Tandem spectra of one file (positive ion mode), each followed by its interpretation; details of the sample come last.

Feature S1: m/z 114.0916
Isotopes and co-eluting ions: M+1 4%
+++ (over 20%): 114.0917 [C6H12NO+ (precursor)]
++ (5 to 20%): 69.0705 [C5H9+ loss of CH3NO]; 79.0550 [C6H7+ loss of H2O + NH3]; 96.0813 [C6H10N+ loss of H2O]
+ (up to 5%): 55.0550 [C4H7+ loss of C2H5NO]; 72.0816 [C4H10N+ loss of C2H2O]; 73.9531
Result: [M+H]+ of C6H11NO, probably Caprolactam, OC1=NCCCCC1. It comes off at 3.4 min.
Structure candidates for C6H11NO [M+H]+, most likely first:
Caprolactam, OC1=NCCCCC1 0.70
Cyclohexanone oxime, ON=C1CCCCC1 0.07
something else 0.23

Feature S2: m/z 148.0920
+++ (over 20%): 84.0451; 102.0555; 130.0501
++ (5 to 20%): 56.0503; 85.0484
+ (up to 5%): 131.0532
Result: No confident formula. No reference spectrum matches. The spectrum may be mixed. It comes off at 11.6 min.

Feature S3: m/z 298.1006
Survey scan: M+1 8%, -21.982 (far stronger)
+++ (over 20%): 136.0620; 151.0476 [C5H8N2NaO2+]; 169.0584 [C5H10N2NaO3+]; 298.1006 [C10H17N3NaO6+ (precursor)]
++ (5 to 20%): 152.0320 [C5H7NNaO3+]; 253.0803 [C9H14N2NaO5+ loss of CH3NO]; 280.0904 [C10H15N3NaO5+ loss of H2O]; 281.0743 [C10H14N2NaO6+ loss of NH3]
+ (up to 5%): 61.0114; 75.0270; 92.8999; 123.0530 [C4H8N2NaO+]; 145.0323; 222.0685; 263.0630; 279.2528
Result: [M+Na]+ of C10H17N3O6, probably gamma-Glutamylglutamine, NC(=O)CCC(NC(=O)CCC(N)C(=O)O)C(=O)O. It comes off at 12.2 min.
Structure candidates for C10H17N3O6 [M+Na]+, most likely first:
gamma-Glutamylglutamine, NC(=O)CCC(NC(=O)CCC(N)C(=O)O)C(=O)O 0.82
something else 0.18

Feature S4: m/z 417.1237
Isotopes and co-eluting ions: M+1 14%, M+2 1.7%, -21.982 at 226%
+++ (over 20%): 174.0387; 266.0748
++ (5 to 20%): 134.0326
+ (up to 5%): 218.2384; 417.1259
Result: Candidate ion formulas, none certain: C13H22N4NaO10+ 0.09. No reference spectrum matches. It comes off at 8.4 min.

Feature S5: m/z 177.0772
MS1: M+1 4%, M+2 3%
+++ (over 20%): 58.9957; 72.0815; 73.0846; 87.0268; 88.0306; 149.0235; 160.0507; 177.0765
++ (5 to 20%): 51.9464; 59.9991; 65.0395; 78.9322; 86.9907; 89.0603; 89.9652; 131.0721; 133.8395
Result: The ion is C7H14NO2S+. What was isolated is the M+1 isotope of that ion. It comes off at 3.3 min.

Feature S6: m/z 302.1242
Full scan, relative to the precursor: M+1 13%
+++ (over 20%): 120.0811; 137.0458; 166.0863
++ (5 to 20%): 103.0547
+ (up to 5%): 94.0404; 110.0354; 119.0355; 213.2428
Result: Candidate ion formulas, none certain: C14H16N5O3+ 0.86. Top candidate: [M+H]+ of C14H15N5O3. If C14H16N5O3+: assigned ions: 166.0863 C9H12NO2+, 137.0458 C5H5N4O+, 120.0811 C8H10N+, 110.0354 C4H4N3O+, 103.0547 C8H7+. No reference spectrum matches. It comes off at 6.7 min.

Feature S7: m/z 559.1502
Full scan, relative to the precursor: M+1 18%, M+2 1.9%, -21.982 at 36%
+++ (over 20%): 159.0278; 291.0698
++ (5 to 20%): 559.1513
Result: The ion is C20H24N8NaO10+. This scan alone may not settle the call. It comes off at 7.8 min.

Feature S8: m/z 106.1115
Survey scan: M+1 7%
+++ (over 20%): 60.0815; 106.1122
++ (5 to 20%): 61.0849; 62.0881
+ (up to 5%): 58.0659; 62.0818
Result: Low-mass fragments fit 60.0815 C3H10N+. No confident formula. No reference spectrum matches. It comes off at 14.5 min.

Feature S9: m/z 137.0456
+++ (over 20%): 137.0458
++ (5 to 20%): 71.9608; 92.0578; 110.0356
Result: C5H5N4O+; most likely C5H4N4O as [M+H]+. No structure assigned. It comes off at 9.2 min.

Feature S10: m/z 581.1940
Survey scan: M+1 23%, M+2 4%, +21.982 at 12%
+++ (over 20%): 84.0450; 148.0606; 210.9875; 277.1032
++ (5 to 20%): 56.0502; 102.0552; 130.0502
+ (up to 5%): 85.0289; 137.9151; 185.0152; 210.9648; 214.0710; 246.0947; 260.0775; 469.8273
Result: Low-mass fragments fit 130.0502 C5H8NO3+, 102.0552 C4H8NO2+, 84.0450 C4H6NO+, 56.0502 C3H6N+. Commonly read as 84.0450 (glutamate or glutamine fragment), though other structures fit. Candidate ion formulas, none certain: C30H33N2O8S+ 0.26. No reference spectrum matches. It comes off at 13.9 min.

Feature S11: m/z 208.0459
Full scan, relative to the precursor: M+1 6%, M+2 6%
+++ (over 20%): 56.0502 [C3H6N+]; 61.0114 [C2H5S+]; 120.0811; 160.0427 [C6H10NO2S+ loss of CH4S]; 208.0460 [C7H14NO2S2+ (precursor)]
++ (5 to 20%): 58.9957 [C2H3S+]; 76.0221 [C2H6NS+]; 82.0662 [C5H8N+]; 88.0221 [C3H6NS+]; 103.0546; 114.0375 [C5H8NS+ loss of C2H6O2S]; 162.0913; 166.0863
+ (up to 5%): 78.8991; 104.0526; 121.0283; 183.8812; 202.0215
Result: Best ion formula, uncertain: C7H14NO2S2+. Likely class: Carboxylic acids and derivatives. It comes off at 3.3 min.
Structure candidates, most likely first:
CSCCC1NC(C(=O)O)CS1 as [M+H]+ 0.23
CSCCC(O)NC(CS)C(=O)O as [M+H-H2O]+ (in silico) 0.05
something else 0.72

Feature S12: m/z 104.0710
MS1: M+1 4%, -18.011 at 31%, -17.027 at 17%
+++ (over 20%): 57.0341 [C3H5O+ loss of CH5NO]; 58.0659 [C3H8N+ loss of CH2O2]; 60.0815 [C3H10N+ loss of CO2]; 86.0605 [C4H8NO+ loss of H2O]; 104.0709 [C4H10NO2+ (precursor)]
Result: [M+H]+ of C4H9NO2, probably 3-aminoisobutanoic acid, CC(CN)C(=O)O. Likely class: Carboxylic acids and derivatives. It comes off at 10.7 min.
Structure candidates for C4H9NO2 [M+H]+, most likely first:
3-aminoisobutanoic acid, CC(CN)C(=O)O 0.73
something else 0.27

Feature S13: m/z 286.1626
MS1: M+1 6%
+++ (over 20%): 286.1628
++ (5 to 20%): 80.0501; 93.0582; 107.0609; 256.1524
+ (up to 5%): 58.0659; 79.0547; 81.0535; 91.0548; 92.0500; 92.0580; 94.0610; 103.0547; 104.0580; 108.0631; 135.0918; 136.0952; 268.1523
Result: The ion is C17H21N2O2+. Likely class: Benzene and substituted derivatives. What was isolated is the M+1 isotope of that ion. It comes off at 3.0 min.

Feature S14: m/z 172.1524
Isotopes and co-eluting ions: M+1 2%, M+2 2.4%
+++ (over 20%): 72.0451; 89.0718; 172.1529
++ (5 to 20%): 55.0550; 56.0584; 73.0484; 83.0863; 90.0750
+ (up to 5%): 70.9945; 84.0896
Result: C9H19N2O+; most likely C9H18N2O as [M+H]+. No structure assigned. What was isolated is the M+1 isotope of that ion. It comes off at 3.0 min.

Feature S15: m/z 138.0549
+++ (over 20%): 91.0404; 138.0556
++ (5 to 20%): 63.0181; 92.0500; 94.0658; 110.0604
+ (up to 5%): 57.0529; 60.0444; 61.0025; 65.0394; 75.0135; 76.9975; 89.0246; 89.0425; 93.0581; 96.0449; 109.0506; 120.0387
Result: The ion is C7H8NO2+. The spectrum may be mixed. It comes off at 8.2 min.

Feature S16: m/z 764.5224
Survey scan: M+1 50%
+++ (over 20%): 67.0549 [C5H7+]; 91.0548 [C7H7+]; 184.0734 [C5H15NO4P+]; 623.5046 [C41H67O4+]; 764.5233 [C43H75NO8P+ (precursor)]
++ (5 to 20%): 57.0706 [C4H9+]; 71.0863 [C5H11+]; 79.0549 [C6H7+]; 81.0704 [C6H9+]; 86.0970 [C5H12N+]; 93.0703 [C7H9+]; 95.0861 [C7H11+]; 98.9847 [H4O4P+]; 105.0702 [C8H9+]; 124.9999 [C2H6O4P+]; 131.0859 [C10H11+]; 185.0767; 186.0772
Result: Best ion formula, uncertain: C43H75NO8P+. Likely class: Glycerophospholipids. It comes off at 2.5 min.

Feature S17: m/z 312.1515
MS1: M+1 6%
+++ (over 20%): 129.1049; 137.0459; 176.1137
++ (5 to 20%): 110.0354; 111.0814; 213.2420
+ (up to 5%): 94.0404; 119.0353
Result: Low-mass fragments fit 110.0354 C4H4N3O+. No confident formula. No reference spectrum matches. It comes off at 6.7 min.

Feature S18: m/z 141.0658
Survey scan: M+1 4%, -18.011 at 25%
+++ (over 20%): 95.0610 [C5H7N2+ loss of CH2O2]
++ (5 to 20%): 141.0659 [C6H9N2O2+ (precursor)]
+ (up to 5%): 68.0504
Result: C6H9N2O2+; most likely C6H8N2O2 as [M+H]+. No structure assigned. It comes off at 6.5 min.
Structure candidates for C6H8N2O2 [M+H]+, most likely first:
Methylimidazoleacetic acid, Cn1cnc(CC(=O)O)c1 0.36
something else 0.64

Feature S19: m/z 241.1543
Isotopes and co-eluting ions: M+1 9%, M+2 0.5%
+++ (over 20%): 241.1548 [C12H21N2O3+ (precursor)]
++ (5 to 20%): 58.0659 [C3H8N+]; 84.0815 [C5H10N+]
+ (up to 5%): 70.0659 [C4H8N+]; 99.8664; 157.0746; 171.1129 [C8H15N2O2+ loss of C4H6O]; 214.8297; 214.8554
Result: Best ion formula, uncertain: C12H21N2O3+. It comes off at 6.4 min.

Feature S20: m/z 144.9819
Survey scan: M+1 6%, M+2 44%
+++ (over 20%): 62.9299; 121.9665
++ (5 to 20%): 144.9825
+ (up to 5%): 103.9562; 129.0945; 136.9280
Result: Likely inorganic or metal-containing ion. It comes off at 6.9 min.

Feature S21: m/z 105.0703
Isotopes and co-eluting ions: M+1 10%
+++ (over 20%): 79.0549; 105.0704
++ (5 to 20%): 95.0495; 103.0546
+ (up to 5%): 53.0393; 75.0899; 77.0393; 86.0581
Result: The ion is C8H9+. It comes off at 2.8 min.

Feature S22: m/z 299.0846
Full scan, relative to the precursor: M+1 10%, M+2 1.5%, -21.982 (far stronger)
+++ (over 20%): 152.0318 [C5H7NNaO3+]; 170.0423 [C5H9NNaO4+]; 299.0852 [C10H16N2NaO7+ (precursor)]
++ (5 to 20%): 254.0639 [C9H13NNaO6+ loss of CH3NO]; 263.0623; 281.0741 [C10H14N2NaO6+ loss of H2O]
+ (up to 5%): 84.9382; 186.9399; 226.1954; 229.1591
Result: [M+Na]+ of C10H16N2O7; best candidate, uncertain: .gamma.-Glutamyl-L-glutamic Acid, NC(CCC(=O)NC(CCC(=O)O)C(=O)O)C(=O)O. Likely class: Carboxylic acids and derivatives. It comes off at 13.9 min.
Structure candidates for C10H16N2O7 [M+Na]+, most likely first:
.gamma.-Glutamyl-L-glutamic Acid, NC(CCC(=O)NC(CCC(=O)O)C(=O)O)C(=O)O 0.65
Glu-glu, NC(CCC(=O)O)C(=O)NC(CCC(=O)O)C(=O)O 0.23
something else 0.12

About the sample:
Sample origin: Mus musculus
Acquired on: Thermo Q Exactive HF hybrid Orbitrap
Study design: Neonatal mice were made hyperglycemic with streptozotocin to model phase I retinopathy of prematurity, and retinas at postnatal day 10 were compared with vehicle-injected controls. The study asks how hyperglycemia changes retinal amino acid and metabolite profiles.
Sample: treatment: vehicle (PBS); health: normal control; time: postnatal day 10; extract: 80% methanol; strain: C57BL/6J; material: Retina; method: HILIC; SeQuant ZIC-pHILIC (150 x 2.1mm, 5um)
Data set: Postnatal hyperglycemia alters amino acid profile in retinas
